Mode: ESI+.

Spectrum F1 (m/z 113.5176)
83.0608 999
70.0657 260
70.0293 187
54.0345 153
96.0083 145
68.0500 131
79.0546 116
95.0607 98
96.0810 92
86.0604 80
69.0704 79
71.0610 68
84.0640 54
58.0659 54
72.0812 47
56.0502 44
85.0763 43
Unassigned. RT 251 s.

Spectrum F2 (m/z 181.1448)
113.9638 999
116.9720 514
101.0349 473
139.0975 434 C6H11N4+ loss of C3H6
139.9875 387
138.1019 371 C7H12N3+ loss of C2H5N
97.0763 370 C5H9N2+ loss of C4H8N2
70.0656 340 C4H8N+
122.0713 338 C6H8N3+ loss of C3H9N
112.0872 334 C5H10N3+ loss of C4H7N
98.0716 333 C4H8N3+ loss of C5H9N
99.0554 310
95.0607 254 C5H7N2+ loss of C4H10N2
140.0816 242
136.0866 237 C7H10N3+ loss of C2H7N
111.0916 232 C6H11N2+ loss of C3H6N2
124.0869 227 C6H10N3+ loss of C3H7N
72.9376 226
181.1458 210 precursor
110.0715 202 C5H8N3+ loss of C4H9N
123.0916 201 C7H11N2+ loss of C2H6N2
131.9742 196
56.0501 188 C3H6N+
59.0611 185 C2H7N2+
164.1178 178 C9H14N3+ loss of NH3
137.0819 175 C6H9N4+ loss of C3H8
83.0243 172
141.9593 167
Ion formula probably C9H17N4+. This spectrum alone may not be enough to confirm it. Estimated probability 0.79. RT 268 s.

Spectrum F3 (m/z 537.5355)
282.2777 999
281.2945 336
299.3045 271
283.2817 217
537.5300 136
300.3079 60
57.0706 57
Ion formula C34H69N2O2+; adduct and structure open. Another ion of the same compound would help confirm this. RT 264 s.

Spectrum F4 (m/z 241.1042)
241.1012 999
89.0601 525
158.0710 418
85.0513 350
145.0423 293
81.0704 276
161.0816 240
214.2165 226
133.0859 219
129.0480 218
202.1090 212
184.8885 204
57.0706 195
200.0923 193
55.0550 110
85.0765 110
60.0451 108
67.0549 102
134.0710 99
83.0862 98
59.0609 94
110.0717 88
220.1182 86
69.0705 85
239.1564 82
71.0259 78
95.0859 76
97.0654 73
Fragments with one fitting formula: 158.0710 C9H8N3+, 134.0710 C7H8N3+, 133.0859 C6H13O3+, 97.0654 C6H9O+, 95.0859 C7H11+, 89.0601 C4H9O2+, 83.0862 C6H11+, 81.0704 C6H9+, 69.0705 C5H9+, 67.0549 C5H7+, 60.0451 C2H6NO+, 59.0609 C2H7N2+, 57.0706 C4H9+, 55.0550 C4H7+. Often a marker: 133.0859 (polyethylene glycol unit), 89.0601 (polyethylene glycol unit); isomers are possible. RT 264 s.

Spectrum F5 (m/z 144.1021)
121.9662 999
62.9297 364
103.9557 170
Ion formula probably C7H14NO2+. Much of the strong signal is not assigned to this ion. RT 252 s.

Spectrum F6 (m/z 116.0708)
70.0657 999 C4H8N+ loss of CH2O2
72.0813 714 C4H10N+ loss of CO2
114.0914 232
116.0706 219 precursor
55.0549 80 C4H7+ loss of CH3NO2
71.0690 42
Tentatively Proline, O=C(O)C1CCCN1 (C5H9NO2, [M+H]+). Likely class: Carboxylic acids and derivatives. Estimated probability 0.67. RT 270 s.
Possible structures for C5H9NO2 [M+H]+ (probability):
  Proline, O=C(O)C1CCCN1, p=0.67
  2-imino-3-methylbutanoic acid, CC(C)C(=N)C(=O)O, p=0.04
  2-(prop-1-enylamino)acetic acid, CC=CNCC(=O)O, p=0.03
  not listed, p=0.26

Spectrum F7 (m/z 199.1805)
91.0546 999 C7H7+
74.0969 537 C4H12N+
199.1801 189 precursor
154.1588 181 C10H20N+ loss of CH3NO
86.0968 170 C5H12N+
100.0760 143 C5H10NO+ loss of C6H13N
81.0452 106 C4H5N2+
160.0741 105
177.0082 82
70.0657 80 C4H8N+
92.0579 77
69.0704 76 C5H9+
57.0706 74 C4H9+
83.0861 58 C6H11+
66.0344 58 C4H4N+
118.0402 57
159.0660 57
55.0550 56 C4H7+
71.0860 53 C5H11+
72.0450 51 C3H6NO+
153.1130 42
111.0917 41 C6H11N2+ loss of C5H12O
Ion formula probably C11H23N2O+. This spectrum alone may not be enough to confirm it. Estimated probability 0.82. RT 266 s.

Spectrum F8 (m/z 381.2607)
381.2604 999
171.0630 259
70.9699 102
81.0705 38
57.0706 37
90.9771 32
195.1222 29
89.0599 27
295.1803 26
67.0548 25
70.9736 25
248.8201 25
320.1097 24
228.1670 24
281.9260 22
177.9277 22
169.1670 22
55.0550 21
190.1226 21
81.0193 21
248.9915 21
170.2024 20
Fragments with one fitting formula: 89.0599 C4H9O2+, 81.0705 C6H9+, 67.0548 C5H7+, 57.0706 C4H9+, 55.0550 C4H7+. RT 256 s.

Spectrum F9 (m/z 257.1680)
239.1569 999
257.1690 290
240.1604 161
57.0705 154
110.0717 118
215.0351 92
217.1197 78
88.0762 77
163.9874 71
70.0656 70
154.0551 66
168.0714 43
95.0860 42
Candidate ion formulas, none certain: C13H25N2OS+ (score 0.79, explains 51%). The first would be C13H24N2OS as [M+H]+. Assuming C13H25N2OS+: assigned ions: 239.1569 C13H23N2S+, 95.0860 C7H11+, 88.0762 C4H10NO+, 70.0656 C4H8N+, 57.0705 C4H9+. Precursor loses H2O to 239.1569. RT 257 s.

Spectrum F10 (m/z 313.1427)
91.0545 999 C7H7+
73.0289 388 C3H5O2+
149.0230 345 C8H5O3+
311.1347 162
90.9769 159
57.0706 147 C4H9+
176.0654 139
239.1484 135
95.0858 64 C7H11+
89.0601 55
133.0858 53
92.0582 48
[M+H]+ of C19H20O4; probably Benzyl butyl phthalate, CCCCOC(=O)c1ccccc1C(=O)OCc1ccccc1 or a near isomer. Likely class: Benzene and substituted derivatives. Estimated probability 0.71. RT 260 s.
Possible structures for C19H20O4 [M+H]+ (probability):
  Benzyl butyl phthalate, CCCCOC(=O)c1ccccc1C(=O)OCc1ccccc1, p=0.71
  not listed, p=0.29

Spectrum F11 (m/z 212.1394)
88.0760 999 C4H10NO+
114.0663 806 C4H8N3O+ loss of C6H10O
81.0452 619 C4H5N2+
70.0657 365 C4H8N+
212.1401 352 precursor
86.0968 325 C5H12N+
99.0440 243 C5H7O2+
69.9518 226
170.0960 173
55.0550 171 C4H7+
83.0859 168 C6H11+
125.1075 167 C7H13N2+ loss of C3H5NO2
69.0705 160 C5H9+
95.0859 147 C7H11+
166.1336 130 C9H16N3+ loss of CH2O2
190.0032 125
124.0867 125 C6H10N3+ loss of C4H8O2
69.0340 117 C4H5O+
81.0705 114 C6H9+
57.0706 109 C4H9+
56.0502 72 C3H6N+
97.0651 72 C6H9O+
62.9298 70
121.9663 68
98.0717 66 C4H8N3+
109.1014 62 C8H13+
97.0761 62 C5H9N2+
68.0500 61 C4H6N+
Ion formula probably C10H18N3O2+. Estimated probability 0.78. RT 258 s.
Possible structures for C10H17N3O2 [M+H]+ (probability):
  2-(1H-imidazol-5-ylmethylamino)-4-methylpentanoic acid, CC(C)CC(NCc1cnc[nH]1)C(=O)O, p=0.07
  CCC(C)C(NCc1cnc[nH]1)C(=O)O (in silico), p=0.03
  not listed, p=0.90

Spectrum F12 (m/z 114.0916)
70.0657 999 C4H8N+ loss of C2H4O
83.0608 899
114.0914 870 precursor
70.0293 140 C3H4NO+ loss of C3H8
112.0872 140
54.0345 135 C3H4N+ loss of C3H8O
96.0810 88 C6H10N+ loss of H2O
68.0500 82 C4H6N+ loss of C2H6O
79.0547 74 C6H7+ loss of H2O + NH3
69.0704 66 C5H9+ loss of CH3NO
96.0083 64
58.0658 60 C3H8N+ loss of C3H4O
95.0606 60
84.0641 47
60.0450 45 C2H6NO+ loss of C4H6
86.0604 45 C4H8NO+ loss of C2H4
71.0609 44
C6H12NO+; most likely C6H11NO as [M+H]+. No structure assigned. Estimated probability 0.74. RT 269 s.
Possible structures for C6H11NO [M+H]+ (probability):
  Caprolactam, OC1=NCCCCC1, p=0.07
  3-iminohexan-2-one, CCCC(=N)C(C)=O, p=0.04
  not listed, p=0.89

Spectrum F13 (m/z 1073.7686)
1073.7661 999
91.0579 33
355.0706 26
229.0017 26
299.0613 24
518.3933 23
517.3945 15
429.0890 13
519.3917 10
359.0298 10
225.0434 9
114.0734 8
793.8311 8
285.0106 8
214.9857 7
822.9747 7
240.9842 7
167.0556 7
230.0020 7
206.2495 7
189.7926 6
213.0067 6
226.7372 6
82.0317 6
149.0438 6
Likely siloxane background ion. This scan alone may not settle the call. Estimated probability 0.93. RT 260 s.

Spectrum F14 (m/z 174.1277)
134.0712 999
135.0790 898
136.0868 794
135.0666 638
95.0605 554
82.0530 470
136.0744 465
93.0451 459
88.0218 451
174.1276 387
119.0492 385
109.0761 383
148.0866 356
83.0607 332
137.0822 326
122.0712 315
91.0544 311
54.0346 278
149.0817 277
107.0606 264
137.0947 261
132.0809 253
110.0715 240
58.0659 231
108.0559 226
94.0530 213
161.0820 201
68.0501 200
Ion formula probably C12H16N+. This scan alone may not settle the call. Much of the strong signal is not assigned to this ion. RT 259 s.

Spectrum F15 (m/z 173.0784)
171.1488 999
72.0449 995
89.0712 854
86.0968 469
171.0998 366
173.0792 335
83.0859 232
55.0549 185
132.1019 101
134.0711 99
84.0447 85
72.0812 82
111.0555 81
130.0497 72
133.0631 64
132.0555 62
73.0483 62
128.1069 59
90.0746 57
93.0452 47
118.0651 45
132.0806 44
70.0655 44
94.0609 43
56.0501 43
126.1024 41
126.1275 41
Fragments with one fitting formula: 134.0711 C7H8N3+, 130.0497 C5H8NO3+, 111.0555 C5H7N2O+. RT 270 s.

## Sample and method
Instrument: Q Exactive Plus
Run type: pooled QC
Method: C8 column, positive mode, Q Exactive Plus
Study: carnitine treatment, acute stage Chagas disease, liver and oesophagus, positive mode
